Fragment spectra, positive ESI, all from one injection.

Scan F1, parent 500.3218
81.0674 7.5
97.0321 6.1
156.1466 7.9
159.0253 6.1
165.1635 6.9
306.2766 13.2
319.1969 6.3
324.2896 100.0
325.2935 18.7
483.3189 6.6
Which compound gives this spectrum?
Tentative composition C26H46NO8+. (p = 0.59). Observed at 350 s.
Peak formulas, by exact mass: 165.1635 C12H21+ | 324.2896 C20H38NO2+

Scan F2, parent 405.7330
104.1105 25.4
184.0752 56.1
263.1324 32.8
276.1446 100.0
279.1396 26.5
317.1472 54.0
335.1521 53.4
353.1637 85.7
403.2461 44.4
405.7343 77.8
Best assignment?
No formula scored well. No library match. Observed at 404 s.

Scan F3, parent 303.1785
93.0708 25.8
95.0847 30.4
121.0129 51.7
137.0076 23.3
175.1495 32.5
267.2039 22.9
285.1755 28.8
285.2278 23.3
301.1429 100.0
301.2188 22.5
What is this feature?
No formula scored well. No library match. Observed at 469 s.

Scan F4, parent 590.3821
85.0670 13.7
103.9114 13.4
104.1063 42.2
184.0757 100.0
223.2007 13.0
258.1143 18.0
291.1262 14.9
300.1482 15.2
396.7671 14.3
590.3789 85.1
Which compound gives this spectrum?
Likely the lipid PC 22:2 (C30H56NO8P, [M+H]+). Observed at 476 s.

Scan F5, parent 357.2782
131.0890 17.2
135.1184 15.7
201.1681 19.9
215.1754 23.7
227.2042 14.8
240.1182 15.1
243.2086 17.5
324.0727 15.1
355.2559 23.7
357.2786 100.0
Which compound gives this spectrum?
Tentative composition C24H37O2+. Possibly formed in the source. Some main peaks are unassigned, so the spectrum may be mixed. Observed at 481 s.

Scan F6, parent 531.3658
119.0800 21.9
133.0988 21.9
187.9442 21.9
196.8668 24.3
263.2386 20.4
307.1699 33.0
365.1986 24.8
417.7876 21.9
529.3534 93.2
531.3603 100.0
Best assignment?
No formula scored well. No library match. Observed at 503 s.

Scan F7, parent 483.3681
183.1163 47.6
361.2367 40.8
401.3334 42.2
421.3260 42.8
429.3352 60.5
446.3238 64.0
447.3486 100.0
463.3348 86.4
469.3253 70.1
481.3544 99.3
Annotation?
Tentative composition C28H51O6+. Some main peaks are unassigned, so the spectrum may be mixed. Observed at 505 s.

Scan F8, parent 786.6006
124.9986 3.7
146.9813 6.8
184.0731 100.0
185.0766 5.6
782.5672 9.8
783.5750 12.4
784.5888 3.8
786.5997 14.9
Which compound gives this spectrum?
Composition C44H85NO8P+; not identified further. Class: Glycerophospholipids. This scan alone may not settle the call. (p = 0.98). Observed at 523 s.
Peak formulas, by exact mass: 184.0731 C5H15NO4P+ | 786.5997 C44H85NO8P+ precursor

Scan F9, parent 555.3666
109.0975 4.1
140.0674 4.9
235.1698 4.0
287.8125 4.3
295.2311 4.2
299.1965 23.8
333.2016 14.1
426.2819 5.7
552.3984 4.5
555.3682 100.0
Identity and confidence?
Tentative composition C32H52NaO6+. Another ion of the same compound would help confirm this. Observed at 557 s.

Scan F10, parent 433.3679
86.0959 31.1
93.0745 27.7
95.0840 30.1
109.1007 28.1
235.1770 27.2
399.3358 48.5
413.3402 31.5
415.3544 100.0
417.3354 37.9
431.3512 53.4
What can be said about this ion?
Low-mass fragments fit 109.1007 C8H13+, 86.0959 C5H12N+. Possible markers: 86.0959 (leucine or isoleucine immonium). No formula scored well. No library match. Observed at 614 s.

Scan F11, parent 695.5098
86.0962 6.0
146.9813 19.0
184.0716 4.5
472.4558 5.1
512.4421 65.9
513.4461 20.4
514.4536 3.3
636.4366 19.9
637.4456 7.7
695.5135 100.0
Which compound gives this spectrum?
Mass differences fit C3H9N to 636.4366. Low-mass fragments fit 86.0962 C5H12N+. No formula scored well. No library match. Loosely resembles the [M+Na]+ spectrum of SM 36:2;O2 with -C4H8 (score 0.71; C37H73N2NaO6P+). Observed at 618 s.

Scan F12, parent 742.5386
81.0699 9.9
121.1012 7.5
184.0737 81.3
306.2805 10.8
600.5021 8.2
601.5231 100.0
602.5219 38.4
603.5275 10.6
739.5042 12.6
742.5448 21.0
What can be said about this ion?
Composition C41H77NO8P+; not identified further. This scan alone may not settle the call. Observed at 804 s.

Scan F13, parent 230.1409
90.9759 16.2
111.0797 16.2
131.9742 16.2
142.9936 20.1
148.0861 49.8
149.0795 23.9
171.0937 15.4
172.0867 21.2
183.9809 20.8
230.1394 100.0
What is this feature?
Tentative composition C12H16N5+. The call may need more than this one scan. Observed at 843 s.

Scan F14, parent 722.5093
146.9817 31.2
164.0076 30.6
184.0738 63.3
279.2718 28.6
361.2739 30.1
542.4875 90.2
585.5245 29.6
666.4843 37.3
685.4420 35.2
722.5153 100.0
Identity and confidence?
No formula scored well. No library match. Observed at 874 s.

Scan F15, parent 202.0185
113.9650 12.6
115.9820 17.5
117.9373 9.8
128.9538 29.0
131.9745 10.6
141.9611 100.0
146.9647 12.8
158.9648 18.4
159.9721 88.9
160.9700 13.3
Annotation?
Likely calcium adduct ion: CaC6H11N2OCl+. (p = 0.64). Observed at 902 s.

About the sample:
Source: Homo sapiens
Acquired on: maXis 4G
Preparation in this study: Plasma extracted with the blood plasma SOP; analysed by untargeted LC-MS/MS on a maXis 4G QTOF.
Clinical group: liver cirrhosis
Material: blood plasma
Study: Nobel twin study blood plasma
